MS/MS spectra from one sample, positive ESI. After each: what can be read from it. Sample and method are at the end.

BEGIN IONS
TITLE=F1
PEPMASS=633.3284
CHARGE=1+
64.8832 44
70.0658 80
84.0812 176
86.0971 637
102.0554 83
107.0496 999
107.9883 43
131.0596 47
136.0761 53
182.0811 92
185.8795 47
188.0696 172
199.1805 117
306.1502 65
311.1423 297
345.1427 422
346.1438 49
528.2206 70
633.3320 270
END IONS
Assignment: Small ions: 136.0761 C8H10NO+, 107.0496 C7H7O+, 102.0554 C4H8NO2+, 86.0971 C5H12N+, 84.0812 C5H10N+, 70.0658 C4H8N+. Commonly read as 86.0971 (leucine or isoleucine immonium), 84.0812 (lysine or pipecolate immonium), though other structures fit. Retention time: 9.1 min.

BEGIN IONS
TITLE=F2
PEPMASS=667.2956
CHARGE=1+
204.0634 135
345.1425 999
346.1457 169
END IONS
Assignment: Tentative composition C32H44N4NaO10+. (p = 0.86). Retention time: 9.0 min.
Peak assignments: 345.1425: C13H21N4O7+

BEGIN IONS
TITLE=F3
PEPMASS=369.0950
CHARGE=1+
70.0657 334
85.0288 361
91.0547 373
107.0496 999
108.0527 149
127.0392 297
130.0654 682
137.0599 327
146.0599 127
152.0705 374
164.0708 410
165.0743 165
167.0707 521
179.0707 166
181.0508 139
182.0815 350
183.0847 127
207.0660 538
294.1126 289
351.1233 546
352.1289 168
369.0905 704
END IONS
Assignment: Small ions: 130.0654 C9H8N+, 127.0392 C6H7O3+, 107.0496 C7H7O+, 91.0547 C7H7+, 85.0288 C4H5O2+, 70.0657 C4H8N+. Commonly read as 130.0654 (indole methylene), 91.0547 (benzyl or tropylium), 70.0657 (proline immonium), though other structures fit. Retention time: 9.1 min.

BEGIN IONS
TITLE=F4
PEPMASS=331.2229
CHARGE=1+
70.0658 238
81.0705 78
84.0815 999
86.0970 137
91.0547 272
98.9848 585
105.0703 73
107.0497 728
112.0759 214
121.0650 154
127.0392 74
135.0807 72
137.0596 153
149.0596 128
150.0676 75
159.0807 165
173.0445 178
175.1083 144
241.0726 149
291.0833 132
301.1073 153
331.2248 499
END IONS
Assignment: Tentative composition C16H31N2O5+. This spectrum alone may not be enough to confirm it. (p = 0.70). Retention time: 9.1 min.
Peak assignments: 331.2248: C16H31N2O5+ (precursor) | 175.1083: C7H15N2O3+ | 173.0445: C7H9O5+ | 159.0807: C11H11O+ | 149.0596: C9H9O2+ | 137.0596: C8H9O2+ | 135.0807: C9H11O+ | 127.0392: C6H7O3+ | 121.0650: C8H9O+ | 112.0759: C6H10NO+ | 107.0497: C7H7O+ | 105.0703: C8H9+ | 91.0547: C7H7+ | 86.0970: C5H12N+ | 84.0815: C5H10N+ | 81.0705: C6H9+ | 70.0658: C4H8N+

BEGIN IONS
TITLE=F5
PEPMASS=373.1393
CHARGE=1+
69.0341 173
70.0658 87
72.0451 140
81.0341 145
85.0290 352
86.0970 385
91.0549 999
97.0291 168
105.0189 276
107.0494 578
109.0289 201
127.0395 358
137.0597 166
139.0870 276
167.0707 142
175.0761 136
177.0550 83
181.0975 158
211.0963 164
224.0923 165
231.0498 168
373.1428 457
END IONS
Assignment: Small ions: 139.0870 C7H11N2O+, 127.0395 C6H7O3+, 109.0289 C6H5O2+, 107.0494 C7H7O+, 105.0189 C3H5O4+, 97.0291 C5H5O2+, 91.0549 C7H7+, 86.0970 C5H12N+, 85.0290 C4H5O2+, 81.0341 C5H5O+, 72.0451 C3H6NO+, 70.0658 C4H8N+, 69.0341 C4H5O+. Commonly read as 91.0549 (benzyl or tropylium), 86.0970 (leucine or isoleucine immonium), though other structures fit. Candidate ion formulas, none certain: C19H21N2O6+, score 0.46. Retention time: 9.1 min.

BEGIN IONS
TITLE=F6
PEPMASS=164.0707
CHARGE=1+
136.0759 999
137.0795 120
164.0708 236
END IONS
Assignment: Composition C9H10NO2+; not identified further. A better scan would help confirm this. (p = 0.96). Retention time: 9.0 min.
Peak assignments: 164.0708: C9H10NO2+ (precursor) | 136.0759: C8H10NO+ (loss of CO)

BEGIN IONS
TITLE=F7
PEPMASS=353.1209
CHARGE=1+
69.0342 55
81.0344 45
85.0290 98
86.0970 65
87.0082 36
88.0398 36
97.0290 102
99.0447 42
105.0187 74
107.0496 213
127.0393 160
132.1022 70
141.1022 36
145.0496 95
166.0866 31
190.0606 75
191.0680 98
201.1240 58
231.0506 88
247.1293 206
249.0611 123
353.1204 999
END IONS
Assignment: Precursor loses C6H10O5 to 191.0680. Small ions: 132.1022 C6H14NO2+, 127.0393 C6H7O3+, 107.0496 C7H7O+, 105.0187 C3H5O4+, 99.0447 C5H7O2+, 97.0290 C5H5O2+, 88.0398 C3H6NO2+, 87.0082 C3H3O3+, 86.0970 C5H12N+, 85.0290 C4H5O2+, 69.0342 C4H5O+. Commonly read as 86.0970 (leucine or isoleucine immonium), though other structures fit. Retention time: 9.0 min.

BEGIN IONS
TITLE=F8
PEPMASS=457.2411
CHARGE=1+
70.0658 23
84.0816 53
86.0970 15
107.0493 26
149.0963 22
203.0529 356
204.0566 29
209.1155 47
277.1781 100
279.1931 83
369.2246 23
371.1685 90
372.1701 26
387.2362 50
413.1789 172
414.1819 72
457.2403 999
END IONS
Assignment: Precursor loses C6H12O6 to 277.1781. Small ions: 149.0963 C10H13O+, 107.0493 C7H7O+, 84.0816 C5H10N+, 70.0658 C4H8N+. Retention time: 9.0 min.

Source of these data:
Organism or sample type: Cyrtopodium glutiniferum
Instrument: Q Exactive Plus
Preparation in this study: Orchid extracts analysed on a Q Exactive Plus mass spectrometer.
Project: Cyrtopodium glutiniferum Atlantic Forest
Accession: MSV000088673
